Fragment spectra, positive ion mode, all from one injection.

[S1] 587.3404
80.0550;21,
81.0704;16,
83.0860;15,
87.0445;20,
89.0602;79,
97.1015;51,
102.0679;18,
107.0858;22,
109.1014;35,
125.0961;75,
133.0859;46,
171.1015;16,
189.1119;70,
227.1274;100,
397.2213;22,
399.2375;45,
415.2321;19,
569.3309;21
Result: Ion formula probably C30H51O11+. Observed at 5.1 min.
Annotated peaks: m/z 81.0704 C6H9+ | m/z 83.0860 C6H11+ | m/z 87.0445 C4H7O2+ | m/z 89.0602 C4H9O2+ | m/z 97.1015 C7H13+ | m/z 107.0858 C8H11+ | m/z 109.1014 C8H13+ | m/z 133.0859 C6H13O3+ | m/z 171.1015 C9H15O3+ | m/z 189.1119 C9H17O4+ | m/z 227.1274 C12H19O4+ | m/z 397.2213 C21H33O7+ | m/z 399.2375 C21H35O7+ | m/z 415.2321 C21H35O8+ | m/z 569.3309 C30H49O10+ loss of H2O

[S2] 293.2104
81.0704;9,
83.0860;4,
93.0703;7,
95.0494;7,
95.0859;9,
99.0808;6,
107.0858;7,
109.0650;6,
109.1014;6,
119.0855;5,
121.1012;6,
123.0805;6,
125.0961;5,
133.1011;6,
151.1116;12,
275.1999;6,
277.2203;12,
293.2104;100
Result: Composition C18H29O3+; not identified further. Likely class: Fatty Acyls. (p = 1.00). Observed at 5.1 min.
Annotated peaks: m/z 81.0704 C6H9+ | m/z 83.0860 C6H11+ | m/z 93.0703 C7H9+ | m/z 95.0494 C6H7O+ | m/z 95.0859 C7H11+ | m/z 99.0808 C6H11O+ | m/z 107.0858 C8H11+ | m/z 109.0650 C7H9O+ | m/z 109.1014 C8H13+ | m/z 119.0855 C9H11+ | m/z 133.1011 C10H13+ | m/z 151.1116 C10H15O+ | m/z 275.1999 C18H27O2+ loss of H2O | m/z 293.2104 C18H29O3+ precursor

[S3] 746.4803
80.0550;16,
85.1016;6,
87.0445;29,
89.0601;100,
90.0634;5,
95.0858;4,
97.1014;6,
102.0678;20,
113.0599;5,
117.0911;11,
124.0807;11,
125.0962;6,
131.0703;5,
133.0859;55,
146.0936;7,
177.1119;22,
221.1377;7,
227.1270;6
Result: Low-mass fragments fit 133.0859 C6H13O3+, 131.0703 C6H11O3+, 117.0911 C6H13O2+, 113.0599 C6H9O2+, 97.1014 C7H13+, 89.0601 C4H9O2+, 87.0445 C4H7O2+, 85.1016 C6H13+. Often a marker: 133.0859 (polyethylene glycol unit), 89.0601 (polyethylene glycol unit); isomers are possible. Candidate ion formulas, none certain: C40H69NNaO10+ (87% of fragment height). Observed at 5.1 min.

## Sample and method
Sample origin: Homo sapiens
Instrument: Q Exactive
Preparation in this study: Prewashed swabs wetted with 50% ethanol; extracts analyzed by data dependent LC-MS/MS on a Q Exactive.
Sample: material: skin and surface swab; extract: 50% ethanol swab
Title: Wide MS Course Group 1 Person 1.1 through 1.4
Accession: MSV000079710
